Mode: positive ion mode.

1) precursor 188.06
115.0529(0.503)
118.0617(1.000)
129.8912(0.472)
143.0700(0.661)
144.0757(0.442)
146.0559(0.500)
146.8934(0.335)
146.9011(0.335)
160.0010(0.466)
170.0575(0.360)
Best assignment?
Reads as inorganic or metal-containing ion. This scan alone may not settle the call. (p = 0.78). tR 4.9 min.

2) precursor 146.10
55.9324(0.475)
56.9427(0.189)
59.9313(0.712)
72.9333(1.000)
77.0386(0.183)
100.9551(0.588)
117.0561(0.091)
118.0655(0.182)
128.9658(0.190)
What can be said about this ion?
Reads as inorganic or metal-containing ion. (p = 0.80). tR 4.9 min.

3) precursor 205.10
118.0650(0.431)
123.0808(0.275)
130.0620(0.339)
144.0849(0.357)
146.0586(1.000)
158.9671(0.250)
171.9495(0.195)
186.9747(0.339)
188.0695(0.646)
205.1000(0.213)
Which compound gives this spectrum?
No confident formula. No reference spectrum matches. The spectrum may be mixed. tR 4.9 min.

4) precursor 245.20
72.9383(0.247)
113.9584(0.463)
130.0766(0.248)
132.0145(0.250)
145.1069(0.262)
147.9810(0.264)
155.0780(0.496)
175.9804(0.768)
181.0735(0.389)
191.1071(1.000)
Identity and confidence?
Reads as inorganic or metal-containing ion. This scan alone may not settle the call. (p = 0.78). tR 4.9 min.

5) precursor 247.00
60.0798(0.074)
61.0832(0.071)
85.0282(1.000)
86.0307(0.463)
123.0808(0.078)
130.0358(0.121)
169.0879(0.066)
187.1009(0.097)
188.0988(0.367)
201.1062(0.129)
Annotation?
Reads as inorganic or metal-containing ion. This scan alone may not settle the call. (p = 0.78). tR 4.9 min.

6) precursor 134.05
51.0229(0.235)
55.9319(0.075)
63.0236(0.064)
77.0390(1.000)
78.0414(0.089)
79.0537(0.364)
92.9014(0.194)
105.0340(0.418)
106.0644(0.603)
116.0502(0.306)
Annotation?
Reads as inorganic or metal-containing ion. This scan alone may not settle the call. (p = 0.78). tR 4.9 min.

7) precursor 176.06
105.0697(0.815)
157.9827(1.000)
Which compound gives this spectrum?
Reads as inorganic or metal-containing ion. This scan alone may not settle the call. (p = 0.78). tR 4.9 min.

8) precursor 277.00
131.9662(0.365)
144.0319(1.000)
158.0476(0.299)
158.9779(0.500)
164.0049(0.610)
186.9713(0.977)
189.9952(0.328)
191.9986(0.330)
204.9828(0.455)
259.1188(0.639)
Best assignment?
Reads as inorganic or metal-containing ion. This scan alone may not settle the call. (p = 0.78). tR 4.9 min.

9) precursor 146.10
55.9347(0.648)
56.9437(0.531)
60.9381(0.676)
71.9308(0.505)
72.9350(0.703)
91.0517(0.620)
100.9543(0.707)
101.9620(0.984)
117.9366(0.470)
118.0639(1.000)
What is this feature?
Reads as inorganic or metal-containing ion. (p = 0.80). tR 4.9 min.

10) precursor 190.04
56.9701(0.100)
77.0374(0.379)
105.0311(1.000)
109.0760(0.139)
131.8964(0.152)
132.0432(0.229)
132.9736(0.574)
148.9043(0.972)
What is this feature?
Reads as inorganic or metal-containing ion. This scan alone may not settle the call. (p = 0.78) The spectrum may be mixed. tR 4.9 min.

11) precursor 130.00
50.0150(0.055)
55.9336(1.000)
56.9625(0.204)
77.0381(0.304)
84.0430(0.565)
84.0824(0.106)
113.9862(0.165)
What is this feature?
Reads as inorganic or metal-containing ion. This scan alone may not settle the call. (p = 0.78). tR 4.9 min.

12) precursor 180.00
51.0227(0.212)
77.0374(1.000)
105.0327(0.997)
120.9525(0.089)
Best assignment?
Reads as inorganic or metal-containing ion. This scan alone may not settle the call. (p = 0.78). tR 4.9 min.

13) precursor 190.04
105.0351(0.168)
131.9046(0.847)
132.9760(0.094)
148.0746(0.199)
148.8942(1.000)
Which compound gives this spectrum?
Reads as inorganic or metal-containing ion. This scan alone may not settle the call. (p = 0.78). tR 4.9 min.

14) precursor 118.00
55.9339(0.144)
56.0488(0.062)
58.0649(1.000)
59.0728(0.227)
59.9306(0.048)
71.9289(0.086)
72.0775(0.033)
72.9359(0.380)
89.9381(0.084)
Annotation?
Reads as inorganic or metal-containing ion. (p = 0.80). tR 4.9 min.

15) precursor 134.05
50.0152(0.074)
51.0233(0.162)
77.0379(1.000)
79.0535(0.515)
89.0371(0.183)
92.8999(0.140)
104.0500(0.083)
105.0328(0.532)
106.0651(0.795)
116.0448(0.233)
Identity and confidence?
Reads as inorganic or metal-containing ion. This scan alone may not settle the call. (p = 0.78). tR 4.9 min.

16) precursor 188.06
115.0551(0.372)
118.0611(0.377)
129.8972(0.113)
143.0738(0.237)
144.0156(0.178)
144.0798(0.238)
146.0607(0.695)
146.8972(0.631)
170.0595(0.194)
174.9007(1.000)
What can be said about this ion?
Reads as inorganic or metal-containing ion. This scan alone may not settle the call. (p = 0.78). tR 4.9 min.

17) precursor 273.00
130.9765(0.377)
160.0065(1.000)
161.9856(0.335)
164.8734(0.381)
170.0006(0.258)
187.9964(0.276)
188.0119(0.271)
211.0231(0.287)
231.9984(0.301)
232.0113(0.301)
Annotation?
Reads as inorganic or metal-containing ion. This scan alone may not settle the call. (p = 0.78). tR 4.9 min.

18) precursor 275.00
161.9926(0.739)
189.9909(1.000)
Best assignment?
Reads as inorganic or metal-containing ion. This scan alone may not settle the call. (p = 0.78). tR 4.9 min.

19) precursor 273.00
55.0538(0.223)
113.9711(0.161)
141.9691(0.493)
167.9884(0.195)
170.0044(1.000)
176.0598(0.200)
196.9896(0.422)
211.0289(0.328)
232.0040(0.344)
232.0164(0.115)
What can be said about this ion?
Reads as inorganic or metal-containing ion. This scan alone may not settle the call. (p = 0.78). tR 4.9 min.

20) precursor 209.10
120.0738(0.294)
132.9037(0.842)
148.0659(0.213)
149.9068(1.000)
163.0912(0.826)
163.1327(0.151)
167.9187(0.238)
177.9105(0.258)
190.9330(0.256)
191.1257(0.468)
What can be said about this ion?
Reads as inorganic or metal-containing ion. This scan alone may not settle the call. (p = 0.78). tR 4.9 min.

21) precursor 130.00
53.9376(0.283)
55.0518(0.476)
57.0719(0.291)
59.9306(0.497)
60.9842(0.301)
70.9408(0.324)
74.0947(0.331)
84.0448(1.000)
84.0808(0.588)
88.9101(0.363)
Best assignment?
Reads as inorganic or metal-containing ion. This scan alone may not settle the call. (p = 0.78). tR 4.9 min.

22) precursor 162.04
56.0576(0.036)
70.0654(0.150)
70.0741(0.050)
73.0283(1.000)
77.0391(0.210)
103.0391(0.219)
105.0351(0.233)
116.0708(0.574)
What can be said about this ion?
Low-mass fragments fit 103.0391 C4H7O3+, 73.0283 C3H5O2+. No confident formula. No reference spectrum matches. tR 4.9 min.

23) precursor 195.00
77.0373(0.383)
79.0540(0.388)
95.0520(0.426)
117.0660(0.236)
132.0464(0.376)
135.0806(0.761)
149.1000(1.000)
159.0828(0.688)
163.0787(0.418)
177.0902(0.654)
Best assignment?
No confident formula. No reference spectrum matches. tR 4.9 min.

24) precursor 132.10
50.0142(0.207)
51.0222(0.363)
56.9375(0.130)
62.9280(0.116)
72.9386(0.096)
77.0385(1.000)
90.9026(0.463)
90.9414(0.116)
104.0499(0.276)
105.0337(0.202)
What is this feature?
No confident formula. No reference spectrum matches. The spectrum may be mixed. tR 4.9 min.

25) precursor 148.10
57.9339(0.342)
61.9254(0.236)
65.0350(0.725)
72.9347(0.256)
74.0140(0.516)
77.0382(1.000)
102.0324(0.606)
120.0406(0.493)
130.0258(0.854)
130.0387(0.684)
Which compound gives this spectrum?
Reads as inorganic or metal-containing ion. This scan alone may not settle the call. (p = 0.78) The spectrum may be mixed. tR 4.9 min.

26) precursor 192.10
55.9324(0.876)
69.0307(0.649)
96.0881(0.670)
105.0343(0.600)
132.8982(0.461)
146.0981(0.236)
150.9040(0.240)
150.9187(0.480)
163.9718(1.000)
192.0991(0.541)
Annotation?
Reads as inorganic or metal-containing ion. This scan alone may not settle the call. (p = 0.78) The spectrum may be mixed. tR 4.9 min.

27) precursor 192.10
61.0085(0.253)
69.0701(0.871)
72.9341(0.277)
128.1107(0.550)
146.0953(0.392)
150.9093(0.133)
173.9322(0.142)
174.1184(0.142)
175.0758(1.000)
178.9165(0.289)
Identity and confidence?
Reads as inorganic or metal-containing ion. This scan alone may not settle the call. (p = 0.78). tR 4.9 min.

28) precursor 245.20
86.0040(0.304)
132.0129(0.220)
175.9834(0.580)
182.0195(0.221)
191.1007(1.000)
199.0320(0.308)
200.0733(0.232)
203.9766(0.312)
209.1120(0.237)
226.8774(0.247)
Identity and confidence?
Reads as inorganic or metal-containing ion. This scan alone may not settle the call. (p = 0.78). tR 4.9 min.

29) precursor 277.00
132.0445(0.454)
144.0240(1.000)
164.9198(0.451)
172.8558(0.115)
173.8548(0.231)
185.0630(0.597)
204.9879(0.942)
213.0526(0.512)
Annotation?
Reads as inorganic or metal-containing ion. This scan alone may not settle the call. (p = 0.78). tR 4.9 min.

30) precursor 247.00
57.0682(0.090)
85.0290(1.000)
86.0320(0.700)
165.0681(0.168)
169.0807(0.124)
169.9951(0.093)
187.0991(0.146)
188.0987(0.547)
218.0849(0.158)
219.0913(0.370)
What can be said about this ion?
Reads as inorganic or metal-containing ion. This scan alone may not settle the call. (p = 0.78). tR 4.9 min.

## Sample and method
Source: Mus musculus
Instrument: ABI Sciex 5600 TripleTOF
Material: serum
Treatment: none (chow diet)
Genotype: wild type
Sample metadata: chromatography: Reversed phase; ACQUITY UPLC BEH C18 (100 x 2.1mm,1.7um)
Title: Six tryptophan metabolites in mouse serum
